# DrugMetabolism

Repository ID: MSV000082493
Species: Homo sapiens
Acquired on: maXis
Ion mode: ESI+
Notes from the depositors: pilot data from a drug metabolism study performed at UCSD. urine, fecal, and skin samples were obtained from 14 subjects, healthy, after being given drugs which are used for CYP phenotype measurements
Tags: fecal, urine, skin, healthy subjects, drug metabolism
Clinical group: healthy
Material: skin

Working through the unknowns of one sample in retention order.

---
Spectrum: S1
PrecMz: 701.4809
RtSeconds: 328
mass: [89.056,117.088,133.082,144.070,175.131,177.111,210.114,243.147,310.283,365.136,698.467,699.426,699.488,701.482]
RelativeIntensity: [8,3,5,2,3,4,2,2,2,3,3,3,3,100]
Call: Best ion formula, uncertain: C36H70NaO11+. This scan alone may not settle the call.

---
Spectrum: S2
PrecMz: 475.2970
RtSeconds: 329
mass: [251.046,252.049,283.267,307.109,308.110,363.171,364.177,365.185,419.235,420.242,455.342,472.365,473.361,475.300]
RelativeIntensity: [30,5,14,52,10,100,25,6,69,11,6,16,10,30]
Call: Tentatively bis(2,4-ditert-butylphenyl) hydrogen phosphate, CC(C)(C)c1ccc(OP(=O)(O)Oc2ccc(C(C)(C)C)cc2C(C)(C)C)c(C(C)(C)C)c1 (C28H43O4P, [M+H]+). Estimated probability 0.56.
Peak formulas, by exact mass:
- 365.185 = C20H30O4P+ (C8H14 lost)
- 363.171 = C20H28O4P+ (C8H16 lost)
- 307.109 = C16H20O4P+ (C12H24 lost)
Structure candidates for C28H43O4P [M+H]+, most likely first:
- bis(2,4-ditert-butylphenyl) hydrogen phosphate, CC(C)(C)c1ccc(OP(=O)(O)Oc2ccc(C(C)(C)C)cc2C(C)(C)C)c(C(C)(C)C)c1: 0.56
- bis(3,5-ditert-butylphenyl) hydrogen phosphate, CC(C)(C)c1cc(OP(=O)(O)Oc2cc(C(C)(C)C)cc(C(C)(C)C)c2)cc(C(C)(C)C)c1: 0.04
- other: 0.40

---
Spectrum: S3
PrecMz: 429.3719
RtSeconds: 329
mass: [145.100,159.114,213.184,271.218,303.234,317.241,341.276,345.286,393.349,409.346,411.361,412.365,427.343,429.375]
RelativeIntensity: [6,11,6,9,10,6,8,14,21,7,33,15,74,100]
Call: Mass differences fit 2 H2O to 393.349. Fragments with one fitting formula: 145.100 C11H13+.

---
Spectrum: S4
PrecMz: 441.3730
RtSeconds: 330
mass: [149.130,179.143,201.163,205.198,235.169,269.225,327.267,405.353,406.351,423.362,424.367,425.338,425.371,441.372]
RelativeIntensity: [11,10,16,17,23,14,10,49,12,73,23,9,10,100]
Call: The ion is C30H49O2+. This scan alone may not settle the call.

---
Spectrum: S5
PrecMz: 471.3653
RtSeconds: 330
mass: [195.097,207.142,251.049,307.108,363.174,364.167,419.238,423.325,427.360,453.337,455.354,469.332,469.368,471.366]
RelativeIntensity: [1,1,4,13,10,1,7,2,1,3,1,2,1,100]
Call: The ion is C25H52NaO6+. This ion alone may not settle the call.

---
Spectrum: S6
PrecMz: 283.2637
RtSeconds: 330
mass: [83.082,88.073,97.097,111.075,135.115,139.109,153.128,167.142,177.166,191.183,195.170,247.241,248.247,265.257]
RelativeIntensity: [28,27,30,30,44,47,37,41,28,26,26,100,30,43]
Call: The ion is C18H35O2+. Much of the strong signal is not assigned to this ion.

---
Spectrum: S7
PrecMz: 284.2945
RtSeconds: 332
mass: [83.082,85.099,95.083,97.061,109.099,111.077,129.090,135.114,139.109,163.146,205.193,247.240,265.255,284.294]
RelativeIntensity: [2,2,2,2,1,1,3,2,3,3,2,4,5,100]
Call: Best ion formula, uncertain: C18H38NO+.

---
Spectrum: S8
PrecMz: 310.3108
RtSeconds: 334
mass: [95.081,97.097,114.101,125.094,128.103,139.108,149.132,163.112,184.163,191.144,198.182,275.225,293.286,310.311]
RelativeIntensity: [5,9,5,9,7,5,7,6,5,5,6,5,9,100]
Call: Tentatively the lipid FA 20:1 amide (C20H39NO, [M+H]+).

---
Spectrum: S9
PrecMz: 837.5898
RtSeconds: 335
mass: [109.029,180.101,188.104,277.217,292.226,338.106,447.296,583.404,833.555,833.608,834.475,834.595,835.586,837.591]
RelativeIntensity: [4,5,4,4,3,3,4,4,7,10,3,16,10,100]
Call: Best ion formula, uncertain: C42H86NaO14+. This ion alone may not settle the call.

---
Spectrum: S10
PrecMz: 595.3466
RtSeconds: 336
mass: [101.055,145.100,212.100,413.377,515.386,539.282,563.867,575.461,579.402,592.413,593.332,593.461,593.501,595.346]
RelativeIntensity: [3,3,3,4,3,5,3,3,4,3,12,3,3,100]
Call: Best ion formula, uncertain: C30H52NaO10+. This ion alone may not settle the call.

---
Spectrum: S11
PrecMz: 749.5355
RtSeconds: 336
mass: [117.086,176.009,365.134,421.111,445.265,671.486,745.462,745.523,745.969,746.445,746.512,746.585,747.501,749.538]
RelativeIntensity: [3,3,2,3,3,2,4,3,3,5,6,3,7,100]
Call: Best ion formula, uncertain: C38H78NaO12+. This ion alone may not settle the call.

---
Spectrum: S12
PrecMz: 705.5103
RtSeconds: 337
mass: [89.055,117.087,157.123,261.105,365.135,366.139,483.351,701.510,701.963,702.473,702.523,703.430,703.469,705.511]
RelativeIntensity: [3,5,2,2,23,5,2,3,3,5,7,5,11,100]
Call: Best ion formula, uncertain: C36H74NaO11+. This ion alone may not settle the call.

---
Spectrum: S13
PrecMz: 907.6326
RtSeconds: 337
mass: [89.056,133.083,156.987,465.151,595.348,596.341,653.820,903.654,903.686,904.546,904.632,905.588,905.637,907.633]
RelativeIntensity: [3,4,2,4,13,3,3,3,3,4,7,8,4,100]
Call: Best ion formula, uncertain: C46H92NaO15+. This ion alone may not settle the call.

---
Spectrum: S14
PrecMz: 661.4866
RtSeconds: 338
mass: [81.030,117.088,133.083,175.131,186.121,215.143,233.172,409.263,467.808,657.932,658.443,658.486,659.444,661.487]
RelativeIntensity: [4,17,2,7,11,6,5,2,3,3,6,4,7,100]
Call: The ion is C34H70NaO10+. This ion alone may not settle the call.

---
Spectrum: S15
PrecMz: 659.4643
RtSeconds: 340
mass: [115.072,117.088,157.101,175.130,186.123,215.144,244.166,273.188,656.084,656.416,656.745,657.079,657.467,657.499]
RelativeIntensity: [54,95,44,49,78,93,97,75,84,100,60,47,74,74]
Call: Fragments with one fitting formula: 157.101 C12H13+.

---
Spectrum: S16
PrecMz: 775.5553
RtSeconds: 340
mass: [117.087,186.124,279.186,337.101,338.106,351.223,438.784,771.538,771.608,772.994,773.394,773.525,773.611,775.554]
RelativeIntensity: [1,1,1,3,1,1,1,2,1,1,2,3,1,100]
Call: Best ion formula, uncertain: C40H80NaO12+. This ion alone may not settle the call.

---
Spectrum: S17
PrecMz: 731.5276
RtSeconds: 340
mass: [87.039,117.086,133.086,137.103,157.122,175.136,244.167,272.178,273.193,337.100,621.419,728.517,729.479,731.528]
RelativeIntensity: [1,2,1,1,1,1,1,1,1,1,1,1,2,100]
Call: Best ion formula, uncertain: C38H76NaO11+. This ion alone may not settle the call.

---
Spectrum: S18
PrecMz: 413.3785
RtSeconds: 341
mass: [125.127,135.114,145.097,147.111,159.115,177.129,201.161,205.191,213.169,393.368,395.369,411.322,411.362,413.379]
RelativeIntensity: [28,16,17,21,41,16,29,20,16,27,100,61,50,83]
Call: Mass differences fit HF to 393.368. Fragments with one fitting formula: 147.111 C6H15N2O2+.

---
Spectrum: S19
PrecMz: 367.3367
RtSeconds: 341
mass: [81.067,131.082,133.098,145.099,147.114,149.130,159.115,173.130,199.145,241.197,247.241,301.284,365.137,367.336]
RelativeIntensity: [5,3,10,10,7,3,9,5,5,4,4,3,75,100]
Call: Best ion formula, uncertain: C27H43+.

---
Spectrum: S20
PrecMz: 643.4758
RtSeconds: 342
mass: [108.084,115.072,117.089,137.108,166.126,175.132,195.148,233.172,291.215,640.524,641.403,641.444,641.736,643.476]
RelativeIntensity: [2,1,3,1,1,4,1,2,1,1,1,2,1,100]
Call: Best ion formula, uncertain: C36H67O9+. This scan alone may not settle the call.

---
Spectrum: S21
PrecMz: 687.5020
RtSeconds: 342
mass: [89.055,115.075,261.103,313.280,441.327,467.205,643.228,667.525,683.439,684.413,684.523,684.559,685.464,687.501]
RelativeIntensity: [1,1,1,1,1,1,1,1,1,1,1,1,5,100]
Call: Best ion formula, uncertain: C36H72NaO10+. This ion alone may not settle the call.

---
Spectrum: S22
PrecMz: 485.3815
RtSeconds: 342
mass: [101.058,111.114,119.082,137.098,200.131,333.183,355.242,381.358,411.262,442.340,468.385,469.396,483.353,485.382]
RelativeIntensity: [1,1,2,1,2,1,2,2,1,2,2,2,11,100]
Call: The ion is C26H54NaO6+. This ion alone may not settle the call.

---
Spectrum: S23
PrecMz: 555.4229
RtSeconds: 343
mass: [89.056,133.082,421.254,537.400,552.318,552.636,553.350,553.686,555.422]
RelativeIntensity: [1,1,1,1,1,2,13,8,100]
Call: Best ion formula, uncertain: C30H60NaO7+. This ion alone may not settle the call.

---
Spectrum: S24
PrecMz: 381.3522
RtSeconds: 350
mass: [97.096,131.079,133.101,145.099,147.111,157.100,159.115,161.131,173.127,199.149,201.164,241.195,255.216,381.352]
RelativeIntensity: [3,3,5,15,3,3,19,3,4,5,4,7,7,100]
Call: Candidate ion formulas, none certain: C28H45+ (52% of fragment height). Assuming C28H45+: fragments: 241.195 C18H25+, 201.164 C15H21+, 161.131 C12H17+, 159.115 C12H15+, 157.100 C12H13+, 145.099 C11H13+, 133.101 C10H13+.

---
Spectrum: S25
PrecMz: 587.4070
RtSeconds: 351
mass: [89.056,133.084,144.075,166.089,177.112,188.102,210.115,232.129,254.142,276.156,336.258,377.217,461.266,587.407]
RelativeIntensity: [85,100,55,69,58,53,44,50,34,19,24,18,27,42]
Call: Fragments with one fitting formula: 144.075 C5H10N3O2+.

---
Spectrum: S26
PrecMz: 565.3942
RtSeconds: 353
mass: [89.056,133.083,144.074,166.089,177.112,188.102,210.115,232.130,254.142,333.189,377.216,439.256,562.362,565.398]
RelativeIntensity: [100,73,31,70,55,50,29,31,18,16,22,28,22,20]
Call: Fragments with one fitting formula: 144.074 C5H10N3O2+.

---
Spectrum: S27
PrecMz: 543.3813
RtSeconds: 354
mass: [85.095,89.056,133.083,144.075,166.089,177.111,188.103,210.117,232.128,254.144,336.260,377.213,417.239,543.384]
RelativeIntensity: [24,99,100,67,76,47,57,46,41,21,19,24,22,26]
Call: Fragments with one fitting formula: 144.075 C5H10N3O2+.

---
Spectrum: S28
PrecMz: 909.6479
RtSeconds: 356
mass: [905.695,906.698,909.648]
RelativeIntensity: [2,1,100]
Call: Best ion formula, uncertain: C46H94NaO15+. This ion alone may not settle the call.

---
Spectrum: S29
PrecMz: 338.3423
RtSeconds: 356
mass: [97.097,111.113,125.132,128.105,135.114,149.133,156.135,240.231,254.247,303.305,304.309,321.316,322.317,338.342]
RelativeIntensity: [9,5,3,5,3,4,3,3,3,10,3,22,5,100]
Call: The ion is C22H44NO+. This scan alone may not settle the call.
